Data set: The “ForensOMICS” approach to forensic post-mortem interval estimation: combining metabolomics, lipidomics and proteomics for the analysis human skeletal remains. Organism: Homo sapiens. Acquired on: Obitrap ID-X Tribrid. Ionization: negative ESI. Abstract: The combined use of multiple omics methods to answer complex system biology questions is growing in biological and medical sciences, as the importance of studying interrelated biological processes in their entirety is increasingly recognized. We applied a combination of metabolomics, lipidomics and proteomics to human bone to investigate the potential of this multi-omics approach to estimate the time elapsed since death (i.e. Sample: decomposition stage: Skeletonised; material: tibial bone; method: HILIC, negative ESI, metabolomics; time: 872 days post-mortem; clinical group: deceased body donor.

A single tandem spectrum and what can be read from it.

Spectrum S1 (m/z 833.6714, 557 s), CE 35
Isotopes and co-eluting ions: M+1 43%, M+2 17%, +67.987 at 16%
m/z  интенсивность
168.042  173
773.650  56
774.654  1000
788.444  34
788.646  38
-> Probably SM 40:0;O2, C45H93N2O6P, as [M+HCOO]-. This scan alone may not settle the call.
Peaks: 168.042 = C4H11NO4P-; 773.650 = C44H90N2O6P-
